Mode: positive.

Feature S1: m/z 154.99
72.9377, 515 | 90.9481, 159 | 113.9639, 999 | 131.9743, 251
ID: Likely inorganic or metal-containing ion. (p = 0.80). Eluted at 4.1 min.

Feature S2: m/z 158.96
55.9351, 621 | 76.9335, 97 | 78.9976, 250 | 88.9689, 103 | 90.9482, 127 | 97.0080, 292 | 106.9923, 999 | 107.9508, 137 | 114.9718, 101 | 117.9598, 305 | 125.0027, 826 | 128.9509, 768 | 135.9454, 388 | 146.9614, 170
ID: Likely inorganic or metal-containing ion. (p = 0.80). Eluted at 4.1 min.

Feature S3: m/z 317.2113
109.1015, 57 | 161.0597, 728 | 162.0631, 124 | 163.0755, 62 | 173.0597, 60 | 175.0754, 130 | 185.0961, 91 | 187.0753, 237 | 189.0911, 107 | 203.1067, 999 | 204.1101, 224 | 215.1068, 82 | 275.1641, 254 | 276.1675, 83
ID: Fragments with one fitting formula: 109.1015 C8H13+. Eluted at 4.1 min.

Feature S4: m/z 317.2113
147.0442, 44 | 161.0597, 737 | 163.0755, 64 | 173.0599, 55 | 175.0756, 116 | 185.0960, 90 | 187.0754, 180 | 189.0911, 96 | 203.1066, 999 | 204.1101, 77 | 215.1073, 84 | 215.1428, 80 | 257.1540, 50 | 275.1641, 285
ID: Not annotated. Eluted at 4.2 min.

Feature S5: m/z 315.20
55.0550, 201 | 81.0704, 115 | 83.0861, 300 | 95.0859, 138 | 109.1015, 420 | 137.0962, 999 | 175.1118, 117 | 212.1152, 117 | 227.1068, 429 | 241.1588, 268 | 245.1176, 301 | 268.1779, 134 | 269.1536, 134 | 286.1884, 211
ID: Fragments with one fitting formula: 109.1015 C8H13+, 95.0859 C7H11+, 83.0861 C6H11+, 81.0704 C6H9+, 55.0550 C4H7+. Eluted at 4.2 min.

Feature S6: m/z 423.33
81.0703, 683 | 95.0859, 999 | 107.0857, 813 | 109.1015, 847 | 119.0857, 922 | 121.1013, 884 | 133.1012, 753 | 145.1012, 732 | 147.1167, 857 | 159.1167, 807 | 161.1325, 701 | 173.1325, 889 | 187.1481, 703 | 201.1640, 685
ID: Fragments with one fitting formula: 173.1325 C13H17+, 161.1325 C12H17+, 119.0857 C9H11+, 109.1015 C8H13+, 107.0857 C8H11+, 95.0859 C7H11+, 81.0703 C6H9+. Eluted at 4.2 min.

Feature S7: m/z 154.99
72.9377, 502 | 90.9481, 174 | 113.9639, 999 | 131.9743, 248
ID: Likely inorganic or metal-containing ion. (p = 0.80). Eluted at 4.2 min.

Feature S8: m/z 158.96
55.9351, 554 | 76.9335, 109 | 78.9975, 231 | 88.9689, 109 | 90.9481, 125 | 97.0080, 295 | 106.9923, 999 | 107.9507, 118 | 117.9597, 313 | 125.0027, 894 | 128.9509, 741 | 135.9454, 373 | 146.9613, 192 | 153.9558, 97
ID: Probably not a sample metabolite as such: calcium adduct ion, CaC4H2NO2Na+. (p = 0.69). Eluted at 4.2 min.

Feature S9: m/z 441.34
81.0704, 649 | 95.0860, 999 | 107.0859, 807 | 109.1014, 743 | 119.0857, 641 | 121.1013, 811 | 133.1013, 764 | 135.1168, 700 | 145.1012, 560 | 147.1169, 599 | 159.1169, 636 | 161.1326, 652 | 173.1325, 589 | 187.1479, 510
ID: Fragments with one fitting formula: 173.1325 C13H17+, 161.1326 C12H17+, 119.0857 C9H11+, 109.1014 C8H13+, 107.0859 C8H11+, 95.0860 C7H11+, 81.0704 C6H9+. Eluted at 4.2 min.

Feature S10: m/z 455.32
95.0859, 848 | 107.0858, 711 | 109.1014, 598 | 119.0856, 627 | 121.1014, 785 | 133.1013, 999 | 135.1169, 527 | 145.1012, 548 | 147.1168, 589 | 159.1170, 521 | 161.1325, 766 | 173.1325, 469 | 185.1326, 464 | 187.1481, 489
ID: Fragments with one fitting formula: 173.1325 C13H17+, 161.1325 C12H17+, 119.0856 C9H11+, 109.1014 C8H13+, 107.0858 C8H11+, 95.0859 C7H11+. Eluted at 4.2 min.

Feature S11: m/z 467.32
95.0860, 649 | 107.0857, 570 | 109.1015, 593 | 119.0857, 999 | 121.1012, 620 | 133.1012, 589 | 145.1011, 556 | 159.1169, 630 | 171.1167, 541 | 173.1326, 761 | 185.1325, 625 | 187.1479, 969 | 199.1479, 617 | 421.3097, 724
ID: Fragments with one fitting formula: 173.1326 C13H17+, 171.1167 C13H15+, 119.0857 C9H11+, 109.1015 C8H13+, 107.0857 C8H11+, 95.0860 C7H11+. Eluted at 4.2 min.

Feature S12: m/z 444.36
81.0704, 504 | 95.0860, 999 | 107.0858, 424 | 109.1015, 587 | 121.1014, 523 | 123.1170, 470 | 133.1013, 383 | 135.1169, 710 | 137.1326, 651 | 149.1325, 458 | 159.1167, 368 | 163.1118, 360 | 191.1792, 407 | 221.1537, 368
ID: Fragments with one fitting formula: 149.1325 C11H17+, 137.1326 C10H17+, 109.1015 C8H13+, 107.0858 C8H11+, 95.0860 C7H11+, 81.0704 C6H9+. Eluted at 4.2 min.

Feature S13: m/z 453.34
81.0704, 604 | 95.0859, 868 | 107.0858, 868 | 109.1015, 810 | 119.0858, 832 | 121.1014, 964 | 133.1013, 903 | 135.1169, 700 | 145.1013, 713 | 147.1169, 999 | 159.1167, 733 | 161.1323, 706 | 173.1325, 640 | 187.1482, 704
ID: Fragments with one fitting formula: 173.1325 C13H17+, 161.1323 C12H17+, 119.0858 C9H11+, 109.1015 C8H13+, 107.0858 C8H11+, 95.0859 C7H11+, 81.0704 C6H9+. Eluted at 4.2 min.

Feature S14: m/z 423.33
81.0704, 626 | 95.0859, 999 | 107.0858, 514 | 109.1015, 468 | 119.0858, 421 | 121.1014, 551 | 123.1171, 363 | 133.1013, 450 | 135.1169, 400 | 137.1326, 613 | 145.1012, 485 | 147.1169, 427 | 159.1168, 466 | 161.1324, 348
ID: Fragments with one fitting formula: 161.1324 C12H17+, 137.1326 C10H17+, 119.0858 C9H11+, 109.1015 C8H13+, 107.0858 C8H11+, 95.0859 C7H11+, 81.0704 C6H9+. Eluted at 4.2 min.

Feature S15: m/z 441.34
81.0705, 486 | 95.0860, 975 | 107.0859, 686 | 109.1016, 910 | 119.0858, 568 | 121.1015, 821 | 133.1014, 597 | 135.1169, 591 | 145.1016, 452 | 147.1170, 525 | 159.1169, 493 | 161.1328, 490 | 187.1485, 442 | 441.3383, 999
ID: Fragments with one fitting formula: 161.1328 C12H17+, 119.0858 C9H11+, 109.1016 C8H13+, 107.0859 C8H11+, 95.0860 C7H11+, 81.0705 C6H9+. Eluted at 4.3 min.

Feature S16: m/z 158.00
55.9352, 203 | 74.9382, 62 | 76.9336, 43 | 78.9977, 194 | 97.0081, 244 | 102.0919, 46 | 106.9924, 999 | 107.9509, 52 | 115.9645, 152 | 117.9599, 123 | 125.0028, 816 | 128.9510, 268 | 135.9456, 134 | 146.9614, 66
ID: Likely inorganic or metal-containing ion. (p = 0.80). Eluted at 4.3 min.

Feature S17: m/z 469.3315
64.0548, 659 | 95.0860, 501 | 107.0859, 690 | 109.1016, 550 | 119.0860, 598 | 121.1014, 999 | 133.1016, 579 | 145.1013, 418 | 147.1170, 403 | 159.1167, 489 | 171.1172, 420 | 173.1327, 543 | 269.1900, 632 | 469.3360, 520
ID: Fragments with one fitting formula: 173.1327 C13H17+, 171.1172 C13H15+, 119.0860 C9H11+, 109.1016 C8H13+, 107.0859 C8H11+, 95.0860 C7H11+. Eluted at 4.3 min.

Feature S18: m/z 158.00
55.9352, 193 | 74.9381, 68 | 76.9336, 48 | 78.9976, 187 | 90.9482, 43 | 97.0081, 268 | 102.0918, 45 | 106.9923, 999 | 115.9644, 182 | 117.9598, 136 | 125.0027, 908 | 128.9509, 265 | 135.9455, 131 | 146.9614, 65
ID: Likely inorganic or metal-containing ion. This scan alone may not settle the call. (p = 0.78). Eluted at 4.3 min.

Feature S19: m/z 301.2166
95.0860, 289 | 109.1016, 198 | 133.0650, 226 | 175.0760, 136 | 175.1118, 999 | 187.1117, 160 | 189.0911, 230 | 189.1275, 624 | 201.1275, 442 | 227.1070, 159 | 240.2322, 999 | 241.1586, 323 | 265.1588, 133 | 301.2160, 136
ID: Fragments with one fitting formula: 109.1016 C8H13+, 95.0860 C7H11+. Eluted at 4.3 min.

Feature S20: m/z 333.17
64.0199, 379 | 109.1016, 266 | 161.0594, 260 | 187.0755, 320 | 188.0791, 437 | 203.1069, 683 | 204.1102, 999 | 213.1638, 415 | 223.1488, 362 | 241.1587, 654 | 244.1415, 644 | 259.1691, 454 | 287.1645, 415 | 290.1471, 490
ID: Fragments with one fitting formula: 109.1016 C8H13+. Eluted at 4.3 min.

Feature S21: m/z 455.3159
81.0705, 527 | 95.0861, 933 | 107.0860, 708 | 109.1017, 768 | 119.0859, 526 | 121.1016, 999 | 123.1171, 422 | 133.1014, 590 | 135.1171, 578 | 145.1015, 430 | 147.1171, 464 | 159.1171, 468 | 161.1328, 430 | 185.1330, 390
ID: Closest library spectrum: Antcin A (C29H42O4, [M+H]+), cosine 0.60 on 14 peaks; too weak to name it. Fragments with one fitting formula: 161.1328 C12H17+, 119.0859 C9H11+, 109.1017 C8H13+, 107.0860 C8H11+, 95.0861 C7H11+, 81.0705 C6H9+. Eluted at 4.4 min.

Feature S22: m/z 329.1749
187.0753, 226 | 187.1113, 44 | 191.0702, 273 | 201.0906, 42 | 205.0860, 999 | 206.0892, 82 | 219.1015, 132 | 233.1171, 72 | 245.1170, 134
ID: Unassigned. Eluted at 4.4 min.

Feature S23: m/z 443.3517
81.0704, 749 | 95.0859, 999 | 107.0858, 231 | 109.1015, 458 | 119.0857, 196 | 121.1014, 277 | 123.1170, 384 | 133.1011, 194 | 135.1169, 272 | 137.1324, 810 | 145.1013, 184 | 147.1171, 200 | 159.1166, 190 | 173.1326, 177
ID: Fragments with one fitting formula: 173.1326 C13H17+, 137.1324 C10H17+, 119.0857 C9H11+, 109.1015 C8H13+, 107.0858 C8H11+, 95.0859 C7H11+, 81.0704 C6H9+. Eluted at 4.4 min.

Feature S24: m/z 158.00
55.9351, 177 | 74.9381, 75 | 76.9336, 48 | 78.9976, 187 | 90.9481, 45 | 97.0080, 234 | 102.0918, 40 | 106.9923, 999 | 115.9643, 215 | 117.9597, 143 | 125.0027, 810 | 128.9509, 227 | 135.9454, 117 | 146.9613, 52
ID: Likely inorganic or metal-containing ion. This scan alone may not settle the call. (p = 0.78). Eluted at 4.4 min.

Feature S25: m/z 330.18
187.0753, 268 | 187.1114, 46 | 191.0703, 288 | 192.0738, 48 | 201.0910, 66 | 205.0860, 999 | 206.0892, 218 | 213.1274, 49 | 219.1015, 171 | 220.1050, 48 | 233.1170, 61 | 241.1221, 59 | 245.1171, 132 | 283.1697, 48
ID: Ion formula probably C20H25O4+. What was isolated is the M+1 isotope of that ion. (p = 0.83). Eluted at 4.4 min.

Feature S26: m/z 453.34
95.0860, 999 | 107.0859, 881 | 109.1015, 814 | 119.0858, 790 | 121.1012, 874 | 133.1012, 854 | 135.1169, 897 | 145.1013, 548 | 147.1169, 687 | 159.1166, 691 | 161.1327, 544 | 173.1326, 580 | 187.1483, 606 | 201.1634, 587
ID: Fragments with one fitting formula: 173.1326 C13H17+, 161.1327 C12H17+, 119.0858 C9H11+, 109.1015 C8H13+, 107.0859 C8H11+, 95.0860 C7H11+. Eluted at 4.4 min.

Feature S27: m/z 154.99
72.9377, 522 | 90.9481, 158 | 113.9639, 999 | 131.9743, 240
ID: Likely inorganic or metal-containing ion. (p = 0.80). Eluted at 4.5 min.

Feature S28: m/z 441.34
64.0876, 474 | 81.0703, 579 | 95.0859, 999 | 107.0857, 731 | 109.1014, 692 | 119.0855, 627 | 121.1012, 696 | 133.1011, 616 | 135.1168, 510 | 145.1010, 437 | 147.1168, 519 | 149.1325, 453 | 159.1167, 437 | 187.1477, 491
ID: Fragments with one fitting formula: 149.1325 C11H17+, 119.0855 C9H11+, 109.1014 C8H13+, 107.0857 C8H11+, 95.0859 C7H11+, 81.0703 C6H9+. Eluted at 4.5 min.

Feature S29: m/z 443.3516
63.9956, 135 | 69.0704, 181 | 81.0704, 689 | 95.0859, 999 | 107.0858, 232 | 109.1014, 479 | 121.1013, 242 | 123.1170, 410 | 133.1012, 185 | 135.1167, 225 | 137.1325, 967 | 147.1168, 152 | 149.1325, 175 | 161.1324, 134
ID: Fragments with one fitting formula: 161.1324 C12H17+, 149.1325 C11H17+, 137.1325 C10H17+, 109.1014 C8H13+, 107.0858 C8H11+, 95.0859 C7H11+, 81.0704 C6H9+, 69.0704 C5H9+. Eluted at 4.5 min.

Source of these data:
Organism: Euphorbiaceae
Acquired on: Q-Exactive Plus
Preparation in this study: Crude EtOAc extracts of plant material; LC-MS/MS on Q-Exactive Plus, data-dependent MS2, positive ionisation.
Material: plant crude extract
Extract: ethyl acetate
Method: Q-Exactive Plus, ddMS2, positive mode
Setting: New Caledonia
Study: New Caledonian Euphorbiaceae part2
Accession: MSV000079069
